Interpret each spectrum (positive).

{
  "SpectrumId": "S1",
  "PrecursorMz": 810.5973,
  "msms": [[810.601, 8, "C46H85NO8P+ precursor"], [807.597, 7], [807.254, 7], [725.518, 8], [628.540, 8, "C37H75NO4P+ loss of C9H10O4"], [431.269, 8, "C26H40O3P+"], [389.297, 8], [362.279, 7, "C19H41NO3P+"], [348.025, 7], [339.279, 16], [274.079, 16], [266.247, 7, "C17H32NO+"], [242.146, 8], [211.085, 7], [192.138, 7, "C12H18NO+"], [191.032, 7, "C3H12O7P+"], [186.069, 7], [184.061, 100], [140.053, 7], [133.086, 6], [92.131, 7], [49.917, 7]]
}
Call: Ion formula probably C46H85NO8P+. This scan alone may not settle the call. Retention time: 368 s.

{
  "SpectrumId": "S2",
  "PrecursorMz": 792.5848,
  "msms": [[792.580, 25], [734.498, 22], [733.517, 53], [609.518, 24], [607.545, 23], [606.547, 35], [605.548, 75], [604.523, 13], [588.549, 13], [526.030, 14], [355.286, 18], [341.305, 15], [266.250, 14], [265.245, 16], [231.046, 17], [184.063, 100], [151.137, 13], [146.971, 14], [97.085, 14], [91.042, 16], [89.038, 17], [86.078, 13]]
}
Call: Unassigned. Retention time: 375 s.

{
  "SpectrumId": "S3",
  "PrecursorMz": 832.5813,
  "msms": [[832.577, 23, "C46H84NNaO8P+ precursor"], [829.684, 13], [828.679, 9], [774.490, 8], [773.504, 15, "C43H75NaO8P+ loss of C3H9N"], [766.577, 8], [748.488, 8, "C40H72NNaO8P+ loss of C6H12"], [705.534, 7], [474.359, 9, "C29H48NO4+"], [453.884, 9], [361.300, 14], [361.265, 12], [237.795, 8], [216.913, 8], [192.028, 7], [186.066, 11], [185.064, 19], [184.062, 100], [146.966, 8], [138.035, 7], [104.091, 7], [86.076, 9]]
}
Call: Ion formula probably C46H84NNaO8P+. Retention time: 394 s.

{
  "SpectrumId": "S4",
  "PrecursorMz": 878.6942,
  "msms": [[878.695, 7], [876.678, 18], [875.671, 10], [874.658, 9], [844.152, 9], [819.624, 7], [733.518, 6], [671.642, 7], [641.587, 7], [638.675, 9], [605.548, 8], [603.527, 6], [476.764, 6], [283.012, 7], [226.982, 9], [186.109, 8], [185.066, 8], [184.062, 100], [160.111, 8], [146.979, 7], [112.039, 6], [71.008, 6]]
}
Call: No confident match or formula. Retention time: 396 s.

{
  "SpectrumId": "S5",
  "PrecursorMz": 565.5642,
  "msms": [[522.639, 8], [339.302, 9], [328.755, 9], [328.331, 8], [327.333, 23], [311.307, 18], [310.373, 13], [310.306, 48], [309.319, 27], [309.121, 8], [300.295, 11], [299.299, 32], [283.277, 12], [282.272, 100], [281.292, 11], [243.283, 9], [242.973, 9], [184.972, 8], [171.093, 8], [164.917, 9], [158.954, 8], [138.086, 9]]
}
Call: Ion formula probably C36H73N2O2+. Much of the strong signal is not assigned to this ion. Retention time: 411 s.

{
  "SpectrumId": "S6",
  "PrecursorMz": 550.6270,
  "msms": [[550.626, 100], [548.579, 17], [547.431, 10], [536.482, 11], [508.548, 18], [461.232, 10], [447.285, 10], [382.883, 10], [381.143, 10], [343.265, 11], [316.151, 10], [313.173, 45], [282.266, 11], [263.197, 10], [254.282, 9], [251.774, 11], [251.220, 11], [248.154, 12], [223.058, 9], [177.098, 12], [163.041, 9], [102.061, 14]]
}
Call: Ion formula probably C38H80N+. Much of the strong signal is not assigned to this ion. Retention time: 414 s.

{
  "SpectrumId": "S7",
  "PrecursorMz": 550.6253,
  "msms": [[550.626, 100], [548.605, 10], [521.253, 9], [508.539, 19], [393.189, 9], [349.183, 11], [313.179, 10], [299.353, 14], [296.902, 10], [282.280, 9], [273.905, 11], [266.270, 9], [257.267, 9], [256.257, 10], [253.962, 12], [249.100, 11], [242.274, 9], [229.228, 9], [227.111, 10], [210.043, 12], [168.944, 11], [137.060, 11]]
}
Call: Ion formula probably C38H80N+. This scan alone may not settle the call. Much of the strong signal is not assigned to this ion. Retention time: 419 s.

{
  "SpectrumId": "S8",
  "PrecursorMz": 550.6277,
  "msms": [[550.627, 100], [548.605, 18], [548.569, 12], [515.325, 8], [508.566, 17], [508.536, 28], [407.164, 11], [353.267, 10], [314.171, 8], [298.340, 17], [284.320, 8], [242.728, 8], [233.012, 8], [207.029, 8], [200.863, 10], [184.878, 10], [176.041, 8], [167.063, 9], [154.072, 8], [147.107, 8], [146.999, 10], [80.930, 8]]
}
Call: Ion formula probably C38H80N+. Much of the strong signal is not assigned to this ion. Retention time: 432 s.

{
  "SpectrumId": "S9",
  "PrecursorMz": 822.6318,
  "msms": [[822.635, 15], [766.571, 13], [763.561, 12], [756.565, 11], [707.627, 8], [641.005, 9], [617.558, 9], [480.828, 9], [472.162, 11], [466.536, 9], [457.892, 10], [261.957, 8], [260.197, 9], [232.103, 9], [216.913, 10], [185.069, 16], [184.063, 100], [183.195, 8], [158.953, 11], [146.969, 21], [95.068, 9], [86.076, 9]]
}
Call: Precursor loses C4H8 to 766.571, C3H9N to 763.561. Retention time: 456 s.

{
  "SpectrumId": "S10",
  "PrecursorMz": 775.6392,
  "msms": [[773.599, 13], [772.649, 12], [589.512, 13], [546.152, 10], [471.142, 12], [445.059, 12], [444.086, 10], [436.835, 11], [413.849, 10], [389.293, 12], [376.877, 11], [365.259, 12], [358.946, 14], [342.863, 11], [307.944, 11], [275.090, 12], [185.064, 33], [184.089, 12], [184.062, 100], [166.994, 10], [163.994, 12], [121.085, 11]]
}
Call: No confident match or formula. Retention time: 466 s.

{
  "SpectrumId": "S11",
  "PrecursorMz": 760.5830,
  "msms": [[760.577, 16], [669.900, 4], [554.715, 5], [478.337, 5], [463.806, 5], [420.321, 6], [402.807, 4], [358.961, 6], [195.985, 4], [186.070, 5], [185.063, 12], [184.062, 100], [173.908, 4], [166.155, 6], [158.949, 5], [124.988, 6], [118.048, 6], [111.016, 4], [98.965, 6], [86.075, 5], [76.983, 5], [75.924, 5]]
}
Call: Ion formula probably C42H83NO8P+. This scan alone may not settle the call. Much of the strong signal is not assigned to this ion. Retention time: 474 s.

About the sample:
MS platform: maXis
Study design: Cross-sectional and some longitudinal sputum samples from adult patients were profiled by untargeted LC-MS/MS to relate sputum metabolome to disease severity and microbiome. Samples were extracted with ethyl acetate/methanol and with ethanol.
Run details: run type: blank; method: C18 reversed-phase, positive ESI, maXis qTOF
Study: Cross Sectional CF Sputum Samples
Tags: cystic fibrosis, sputum
MassIVE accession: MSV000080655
